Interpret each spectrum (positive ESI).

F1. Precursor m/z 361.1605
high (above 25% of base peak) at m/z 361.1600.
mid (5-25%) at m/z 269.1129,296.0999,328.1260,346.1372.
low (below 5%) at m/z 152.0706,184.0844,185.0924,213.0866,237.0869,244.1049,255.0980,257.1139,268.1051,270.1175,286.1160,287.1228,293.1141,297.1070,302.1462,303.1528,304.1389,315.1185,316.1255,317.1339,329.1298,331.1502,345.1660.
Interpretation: Neutral losses: C2H6O to 315.1185. Candidate ion formulas, none certain: C19H25N2O3S+ (score 0.15, explains 90%). Retention 1.2 min.

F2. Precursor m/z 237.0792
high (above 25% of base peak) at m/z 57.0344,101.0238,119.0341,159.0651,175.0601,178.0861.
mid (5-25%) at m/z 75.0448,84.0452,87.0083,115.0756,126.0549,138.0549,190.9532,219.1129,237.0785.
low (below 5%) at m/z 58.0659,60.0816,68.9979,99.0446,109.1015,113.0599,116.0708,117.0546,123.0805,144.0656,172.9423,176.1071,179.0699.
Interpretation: Small ions: 101.0238 C4H5O3+, 87.0083 C3H3O3+, 84.0452 C4H6NO+, 75.0448 C3H7O2+, 57.0344 C3H5O+. Retention 1.2 min.

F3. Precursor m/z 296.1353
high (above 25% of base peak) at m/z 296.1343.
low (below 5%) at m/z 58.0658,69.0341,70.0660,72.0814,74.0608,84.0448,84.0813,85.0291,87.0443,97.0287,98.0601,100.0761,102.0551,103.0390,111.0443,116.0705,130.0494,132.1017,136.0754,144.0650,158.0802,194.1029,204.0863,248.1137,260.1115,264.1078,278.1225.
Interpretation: Neutral losses: C6H12O6 to 116.0705. Ion C11H22NO8+, likely [M+H]+ of C11H21NO8; structure open. A better scan would help confirm this. Confidence 0.76. Retention 1.2 min.

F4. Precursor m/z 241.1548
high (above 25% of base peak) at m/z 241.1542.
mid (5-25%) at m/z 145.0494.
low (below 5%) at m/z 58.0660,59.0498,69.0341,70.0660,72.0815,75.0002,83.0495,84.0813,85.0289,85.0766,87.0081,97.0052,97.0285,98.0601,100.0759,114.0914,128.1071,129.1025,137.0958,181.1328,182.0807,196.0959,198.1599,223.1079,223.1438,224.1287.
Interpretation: Neutral losses: H2O to 223.1438, C2H7N to 196.0959, C3H9N to 182.0807, C2H4O2 to 181.1328. Small ions: 87.0081 C3H3O3+, 85.0766 C4H9N2+, 84.0813 C5H10N+, 70.0660 C4H8N+, 58.0660 C3H8N+. Often a marker: 84.0813 (lysine or pipecolate immonium), 70.0660 (proline immonium); isomers are possible. Retention 1.2 min.

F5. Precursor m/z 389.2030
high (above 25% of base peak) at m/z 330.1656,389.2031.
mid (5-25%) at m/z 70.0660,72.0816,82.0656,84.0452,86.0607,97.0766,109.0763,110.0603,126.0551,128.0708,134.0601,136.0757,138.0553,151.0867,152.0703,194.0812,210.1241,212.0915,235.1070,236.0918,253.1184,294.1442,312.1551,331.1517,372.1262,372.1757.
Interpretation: Neutral losses: NH3 to 372.1757. Small ions: 109.0763 C6H9N2+, 97.0766 C5H9N2+, 84.0452 C4H6NO+, 82.0656 C5H8N+, 72.0816 C4H10N+. Candidate ion formulas, none certain: C14H30N4NaO7+ (score 0.39, explains 92%). Retention 1.1 min.

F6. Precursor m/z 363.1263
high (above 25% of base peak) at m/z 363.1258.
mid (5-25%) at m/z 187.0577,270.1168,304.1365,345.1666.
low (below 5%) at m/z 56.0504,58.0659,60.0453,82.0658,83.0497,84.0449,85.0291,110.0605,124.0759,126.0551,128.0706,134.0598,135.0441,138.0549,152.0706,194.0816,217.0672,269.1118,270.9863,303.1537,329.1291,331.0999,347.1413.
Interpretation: Neutral losses: CH4O to 331.0999, C6H10O4 to 217.0672. Small ions: 84.0449 C4H6NO+, 83.0497 C5H7O+, 82.0658 C5H8N+, 60.0453 C2H6NO+, 56.0504 C3H6N+. Often a marker: 84.0449 (glutamate or glutamine fragment); isomers are possible. Retention 1.2 min.

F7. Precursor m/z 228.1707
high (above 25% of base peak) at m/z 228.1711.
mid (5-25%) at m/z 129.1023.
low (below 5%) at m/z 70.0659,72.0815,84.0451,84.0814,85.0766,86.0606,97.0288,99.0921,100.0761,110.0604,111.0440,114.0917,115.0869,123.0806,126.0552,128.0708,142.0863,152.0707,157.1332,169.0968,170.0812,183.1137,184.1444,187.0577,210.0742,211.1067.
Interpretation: Neutral losses: C2H7N to 183.1137, C3H9N to 169.0968. Ion formula probably C11H22N3O2+. The call may need more than this one scan. Confidence 0.71. Retention 1.2 min.

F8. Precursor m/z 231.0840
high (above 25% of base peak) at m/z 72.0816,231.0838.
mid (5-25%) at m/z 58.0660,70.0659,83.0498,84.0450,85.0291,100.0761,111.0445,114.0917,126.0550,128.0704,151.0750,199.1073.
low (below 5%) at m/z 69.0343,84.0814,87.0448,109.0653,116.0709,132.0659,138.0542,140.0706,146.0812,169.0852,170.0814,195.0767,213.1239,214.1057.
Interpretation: Small ions: 87.0448 C4H7O2+, 84.0814 C5H10N+, 84.0450 C4H6NO+, 69.0343 C4H5O+. Often a marker: 84.0450 (glutamate or glutamine fragment); isomers are possible. Retention 1.1 min.

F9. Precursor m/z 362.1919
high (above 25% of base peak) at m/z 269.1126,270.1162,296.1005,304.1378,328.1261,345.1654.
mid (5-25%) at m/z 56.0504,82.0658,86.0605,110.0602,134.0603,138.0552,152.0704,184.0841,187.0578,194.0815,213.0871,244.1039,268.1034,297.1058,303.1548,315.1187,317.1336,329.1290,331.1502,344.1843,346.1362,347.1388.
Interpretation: Probably not a sample metabolite as such: calcium adduct ion, CaC15H34N2O3S+. Confidence 0.67. Retention 1.2 min.

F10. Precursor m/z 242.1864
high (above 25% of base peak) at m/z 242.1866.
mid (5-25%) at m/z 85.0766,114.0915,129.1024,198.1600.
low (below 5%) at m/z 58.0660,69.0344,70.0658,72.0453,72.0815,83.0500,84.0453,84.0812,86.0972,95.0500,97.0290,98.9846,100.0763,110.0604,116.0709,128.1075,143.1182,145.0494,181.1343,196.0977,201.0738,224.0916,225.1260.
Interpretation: Small ions: 85.0766 C4H9N2+, 84.0812 C5H10N+, 72.0815 C4H10N+, 70.0658 C4H8N+, 58.0660 C3H8N+. Often a marker: 84.0812 (lysine or pipecolate immonium), 70.0658 (proline immonium); isomers are possible. Retention 1.2 min.

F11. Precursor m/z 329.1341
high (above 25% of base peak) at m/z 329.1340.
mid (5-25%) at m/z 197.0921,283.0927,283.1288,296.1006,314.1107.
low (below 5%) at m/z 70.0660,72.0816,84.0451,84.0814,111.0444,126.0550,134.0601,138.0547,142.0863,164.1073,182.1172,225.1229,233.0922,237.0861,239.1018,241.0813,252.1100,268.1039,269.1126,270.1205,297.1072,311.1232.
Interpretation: Neutral losses: CH2O2 to 283.1288, C2H6O to 283.0927, C2H4O2 to 269.1126, C5H8O4 to 197.0921. Main product ions: 283.1288 C13H19N2O5+, 283.0927 C12H15N2O6+, 197.0921 C9H13N2O3+, 142.0863 C7H12NO2+. [M+H]+ of C14H20N2O7; best candidate, uncertain: CC=C(NC1=C(OC)C(=NCC(=O)O)CC(O)(CO)C1)C(=O)O. Class: Carboxylic acids and derivatives. Confidence 0.54. Retention 1.2 min.
Chance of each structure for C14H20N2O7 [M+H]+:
54% CC=C(NC1=C(OC)C(=NCC(=O)O)CC(O)(CO)C1)C(=O)O
9% COC1=C(NCC(=O)O)CC(=CO)C=C1NC(C(=O)O)C(C)O
37% not listed

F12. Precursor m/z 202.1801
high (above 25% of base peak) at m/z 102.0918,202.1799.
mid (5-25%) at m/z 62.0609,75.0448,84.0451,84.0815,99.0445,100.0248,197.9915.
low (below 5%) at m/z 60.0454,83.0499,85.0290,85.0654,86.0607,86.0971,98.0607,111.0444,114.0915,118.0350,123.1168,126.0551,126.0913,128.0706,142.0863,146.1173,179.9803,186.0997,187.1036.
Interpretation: Assigned ions: 102.0918 C5H12NO+, 99.0445 C5H7O2+, 84.0815 C5H10N+, 84.0451 C4H6NO+, 75.0448 C3H7O2+, 62.0609 C2H8NO+. Ion formula probably C11H24NO2+. Confidence 0.59. Retention 1.2 min.
Chance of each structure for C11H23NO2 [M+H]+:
13% 4-Hydroxy-1-(2-hydroxyethyl)-2,2,6,6-tetramethylpiperidine, CC1(C)CC(O)CC(C)(C)N1CCO
87% not listed

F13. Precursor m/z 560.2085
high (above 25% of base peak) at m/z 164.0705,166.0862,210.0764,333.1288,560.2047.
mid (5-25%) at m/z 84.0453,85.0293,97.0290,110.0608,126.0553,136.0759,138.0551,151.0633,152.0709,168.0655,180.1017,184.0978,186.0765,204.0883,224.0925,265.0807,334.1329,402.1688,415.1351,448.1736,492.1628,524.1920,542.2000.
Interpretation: Neutral losses: H2O to 542.2000. Small ions: 110.0608 C6H8NO+, 85.0293 C4H5O2+, 84.0453 C4H6NO+. Retention 1.2 min.

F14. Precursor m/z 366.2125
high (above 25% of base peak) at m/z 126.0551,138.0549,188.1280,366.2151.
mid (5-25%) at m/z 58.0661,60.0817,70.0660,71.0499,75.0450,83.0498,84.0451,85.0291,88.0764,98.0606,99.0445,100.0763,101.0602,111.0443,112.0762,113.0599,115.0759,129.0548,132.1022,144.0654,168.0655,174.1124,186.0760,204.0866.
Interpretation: Fragment formulas: 138.0549 C7H8NO2+, 126.0551 C6H8NO2+. Ion C16H32NO8+, likely [M+H]+ of C16H31NO8; structure open. Confidence 0.70. Retention 1.2 min.

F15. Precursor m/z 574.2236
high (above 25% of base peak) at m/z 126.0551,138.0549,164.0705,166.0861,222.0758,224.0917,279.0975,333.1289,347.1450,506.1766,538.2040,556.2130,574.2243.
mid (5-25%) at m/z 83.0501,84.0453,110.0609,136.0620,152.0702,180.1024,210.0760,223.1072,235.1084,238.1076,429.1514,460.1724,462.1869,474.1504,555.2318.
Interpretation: Neutral losses: H2O to 556.2130, 2 H2O to 538.2040. Small ions: 110.0609 C6H8NO+, 84.0453 C4H6NO+, 83.0501 C5H7O+. Often a marker: 84.0453 (glutamate or glutamine fragment); isomers are possible. Retention 1.2 min.

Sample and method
Source given for the study: environmental samples
Material: algae extract 45% in marine DOM
Extract: PPL solid-phase extraction
Method: laboratory 12
Project: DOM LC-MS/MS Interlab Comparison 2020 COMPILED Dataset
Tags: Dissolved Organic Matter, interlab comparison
